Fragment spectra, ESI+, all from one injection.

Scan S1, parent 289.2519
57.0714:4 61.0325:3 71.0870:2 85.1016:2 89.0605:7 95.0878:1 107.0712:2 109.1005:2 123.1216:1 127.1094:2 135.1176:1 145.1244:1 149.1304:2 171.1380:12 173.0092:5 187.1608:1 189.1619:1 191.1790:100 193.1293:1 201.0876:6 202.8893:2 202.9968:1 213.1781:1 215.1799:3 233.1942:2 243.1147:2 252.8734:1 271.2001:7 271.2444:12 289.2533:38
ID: Candidate ion formulas, none certain: C20H33O+ (42% of fragment height). If C20H33O+: peaks explained: 271.2444 C20H31+, 191.1790 C14H23+. RT 1362 s.

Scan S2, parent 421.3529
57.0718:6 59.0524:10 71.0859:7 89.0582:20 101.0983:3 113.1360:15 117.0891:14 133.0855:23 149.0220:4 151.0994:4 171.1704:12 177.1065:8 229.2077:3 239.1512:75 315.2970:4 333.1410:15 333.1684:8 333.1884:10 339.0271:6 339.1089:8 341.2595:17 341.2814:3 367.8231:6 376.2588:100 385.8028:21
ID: Likely formula C23H48O6 ([M+H]+, ion C23H49O6+). RT 1366 s.

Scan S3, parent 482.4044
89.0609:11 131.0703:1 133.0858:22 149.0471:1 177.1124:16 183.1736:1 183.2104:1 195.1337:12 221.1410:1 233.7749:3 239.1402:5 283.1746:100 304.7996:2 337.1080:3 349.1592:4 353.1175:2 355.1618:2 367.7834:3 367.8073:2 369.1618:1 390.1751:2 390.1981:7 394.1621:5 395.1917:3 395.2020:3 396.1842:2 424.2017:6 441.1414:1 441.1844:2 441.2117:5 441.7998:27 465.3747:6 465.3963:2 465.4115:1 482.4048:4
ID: Likely formula C25H52O7 ([M+NH4]+, ion C25H56NO7+). This scan alone may not settle the call. RT 1369 s.
Possible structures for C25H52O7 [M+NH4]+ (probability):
- CCCCCCCCCCCCCOCCOCCOCCOCCOCCOCCO 21%
- CCCCCCCCCCCC(C)OCCOCCOCCOCCOCCOCCO (in silico) 7%
- something else 72%
Annotated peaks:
- 283.1746 C12H27O7+
- 482.4048 precursor

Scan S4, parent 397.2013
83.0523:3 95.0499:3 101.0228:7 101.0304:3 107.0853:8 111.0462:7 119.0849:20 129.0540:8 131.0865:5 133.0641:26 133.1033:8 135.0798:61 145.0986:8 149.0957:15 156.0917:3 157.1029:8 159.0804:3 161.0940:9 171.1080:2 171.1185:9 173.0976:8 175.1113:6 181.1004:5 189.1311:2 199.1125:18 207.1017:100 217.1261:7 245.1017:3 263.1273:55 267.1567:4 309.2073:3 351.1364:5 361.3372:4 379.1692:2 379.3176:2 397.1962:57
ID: Small ions: 171.1185 C13H15+, 157.1029 C12H13+. RT 1379 s.

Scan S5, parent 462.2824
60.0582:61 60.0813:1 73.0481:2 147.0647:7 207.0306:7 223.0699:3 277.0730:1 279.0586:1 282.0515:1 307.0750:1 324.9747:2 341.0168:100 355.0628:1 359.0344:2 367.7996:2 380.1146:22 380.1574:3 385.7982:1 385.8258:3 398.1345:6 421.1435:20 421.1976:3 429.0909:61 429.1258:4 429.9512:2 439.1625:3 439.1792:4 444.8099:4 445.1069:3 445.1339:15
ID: Reads as siloxane background ion. RT 1397 s.

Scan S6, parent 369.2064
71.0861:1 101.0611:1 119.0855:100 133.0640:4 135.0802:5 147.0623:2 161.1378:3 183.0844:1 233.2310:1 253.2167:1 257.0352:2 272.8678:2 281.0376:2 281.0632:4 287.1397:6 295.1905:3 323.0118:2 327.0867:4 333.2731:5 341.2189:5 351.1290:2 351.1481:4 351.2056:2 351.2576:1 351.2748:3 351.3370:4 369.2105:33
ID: Small ions: 119.0855 C9H11+. Candidate ion formulas, none certain: C23H29O4+ (32% of fragment height). RT 1405 s.

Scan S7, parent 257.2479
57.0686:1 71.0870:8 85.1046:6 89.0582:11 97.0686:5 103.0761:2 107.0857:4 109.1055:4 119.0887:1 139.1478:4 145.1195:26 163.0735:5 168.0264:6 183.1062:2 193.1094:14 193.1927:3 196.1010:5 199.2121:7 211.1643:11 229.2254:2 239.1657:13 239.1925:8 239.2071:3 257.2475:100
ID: Likely formula C16H32O2 ([M+H]+, ion C16H33O2+). RT 1458 s.

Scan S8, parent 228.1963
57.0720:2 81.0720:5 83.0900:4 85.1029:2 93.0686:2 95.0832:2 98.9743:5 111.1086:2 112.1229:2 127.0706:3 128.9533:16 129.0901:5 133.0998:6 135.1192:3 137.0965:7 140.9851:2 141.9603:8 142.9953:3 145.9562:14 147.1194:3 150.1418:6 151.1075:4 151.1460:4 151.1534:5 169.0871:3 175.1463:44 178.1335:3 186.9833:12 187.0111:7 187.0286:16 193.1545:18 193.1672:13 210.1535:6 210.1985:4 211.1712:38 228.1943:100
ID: Losses from the precursor: NH3 to 211.1712. RT 1466 s.

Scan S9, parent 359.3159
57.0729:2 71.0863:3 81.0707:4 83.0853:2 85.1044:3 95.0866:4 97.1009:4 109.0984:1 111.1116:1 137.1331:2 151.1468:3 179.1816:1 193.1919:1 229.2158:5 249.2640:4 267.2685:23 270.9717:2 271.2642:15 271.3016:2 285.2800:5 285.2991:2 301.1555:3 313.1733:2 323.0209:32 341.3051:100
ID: Likely the lipid MG 18:0 (C21H42O4, [M+H]+). RT 1466 s.
Annotated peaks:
- 81.0707 C6H9+
- 97.1009 C7H13+
- 229.2158 C14H29O2+
- 267.2685 C18H35O+
- 271.2642 C17H35O2+
- 285.2800 C18H37O2+
- 341.3051 C21H41O3+

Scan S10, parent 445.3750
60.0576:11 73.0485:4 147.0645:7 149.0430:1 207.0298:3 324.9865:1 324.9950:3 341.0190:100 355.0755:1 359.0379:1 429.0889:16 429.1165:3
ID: Reads as siloxane background ion. RT 1467 s.

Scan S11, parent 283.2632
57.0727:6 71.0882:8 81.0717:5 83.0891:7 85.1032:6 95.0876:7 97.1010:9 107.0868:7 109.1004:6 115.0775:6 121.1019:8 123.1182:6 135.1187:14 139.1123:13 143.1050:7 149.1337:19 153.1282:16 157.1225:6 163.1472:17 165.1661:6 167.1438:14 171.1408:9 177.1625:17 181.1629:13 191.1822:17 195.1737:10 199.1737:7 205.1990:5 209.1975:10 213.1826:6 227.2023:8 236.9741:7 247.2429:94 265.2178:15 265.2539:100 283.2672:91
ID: Losses from the precursor: H2O to 265.2539, 2 H2O to 247.2429. Candidate ion formulas, none certain: C18H35O2+ (57% of fragment height). Top candidate: [M+H]+ of C18H34O2. If C18H35O2+: main product ions: 265.2539 C18H33O+, 247.2429 C18H31+, 227.2023 C14H27O2+, 195.1737 C13H23O+, 167.1438 C11H19O+, 157.1225 C9H17O2+, 153.1282 C10H17O+, 149.1337 C11H17+, 139.1123 C9H15O+, 123.1182 C9H15+, 121.1019 C9H13+, 107.0868 C8H11+, 97.1010 C7H13+. RT 1477 s.

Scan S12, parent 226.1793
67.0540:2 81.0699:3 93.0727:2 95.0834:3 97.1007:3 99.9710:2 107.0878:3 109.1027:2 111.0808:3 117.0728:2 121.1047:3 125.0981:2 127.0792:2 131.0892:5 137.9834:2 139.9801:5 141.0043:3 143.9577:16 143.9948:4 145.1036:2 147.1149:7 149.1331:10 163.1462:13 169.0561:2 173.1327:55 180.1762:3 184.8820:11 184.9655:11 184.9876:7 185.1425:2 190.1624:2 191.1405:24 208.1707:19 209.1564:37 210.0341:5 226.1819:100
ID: The ion is C13H24NO2+. This scan alone may not settle the call. RT 1481 s.

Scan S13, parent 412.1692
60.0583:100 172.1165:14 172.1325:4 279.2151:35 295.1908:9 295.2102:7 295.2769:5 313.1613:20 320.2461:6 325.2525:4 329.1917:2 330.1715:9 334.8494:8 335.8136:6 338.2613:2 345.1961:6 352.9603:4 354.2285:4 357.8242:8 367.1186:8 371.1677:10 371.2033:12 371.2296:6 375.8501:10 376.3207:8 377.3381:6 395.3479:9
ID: Best ion formula, uncertain: C22H26N3O3S+. RT 1485 s.
Annotated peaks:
- 172.1165 C9H18NS+

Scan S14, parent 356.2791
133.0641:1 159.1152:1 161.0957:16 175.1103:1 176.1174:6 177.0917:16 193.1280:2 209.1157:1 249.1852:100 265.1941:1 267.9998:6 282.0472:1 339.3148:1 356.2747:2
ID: Likely formula C20H34O4 ([M+NH4]+, ion C20H38NO4+). Some main peaks are unassigned, so the spectrum may be mixed. RT 1512 s.

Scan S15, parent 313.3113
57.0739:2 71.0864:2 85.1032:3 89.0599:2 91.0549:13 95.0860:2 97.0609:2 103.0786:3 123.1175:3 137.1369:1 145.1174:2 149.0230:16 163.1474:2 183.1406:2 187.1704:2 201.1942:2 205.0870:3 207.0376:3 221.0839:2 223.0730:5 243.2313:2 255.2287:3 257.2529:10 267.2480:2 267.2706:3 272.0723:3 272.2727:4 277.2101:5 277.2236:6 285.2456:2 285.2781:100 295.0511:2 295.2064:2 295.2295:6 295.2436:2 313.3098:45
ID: Best ion formula, uncertain: C20H41O2+. This scan alone may not settle the call. RT 1519 s.
Possible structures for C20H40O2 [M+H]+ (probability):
- ethyl stearate, CCCCCCCCCCCCCCCCCC(=O)OCC 14%
- something else 86%
Annotated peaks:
- 285.2781 C18H37O2+
- 313.3098 precursor

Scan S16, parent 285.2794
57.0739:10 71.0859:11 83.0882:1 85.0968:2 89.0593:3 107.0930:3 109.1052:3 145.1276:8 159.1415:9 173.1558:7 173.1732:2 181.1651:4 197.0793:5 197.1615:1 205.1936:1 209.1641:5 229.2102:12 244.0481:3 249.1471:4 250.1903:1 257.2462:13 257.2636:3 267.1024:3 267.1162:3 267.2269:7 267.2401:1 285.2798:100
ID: Likely formula C18H36O2 ([M+H]+, ion C18H37O2+). RT 1521 s.

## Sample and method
Mass spectrometer: TripleTOF 5600
Treatment: 5.13 M NaCl
Method: TripleTOF 5600+ positive, Phenyl-Hexyl nanoLC
Material: culture medium
Run type: medium control
Project: Untargeted Metabolomics of cell-free extracts from Aspergillus sydowii grown under low- and high-salt conditions
Tags: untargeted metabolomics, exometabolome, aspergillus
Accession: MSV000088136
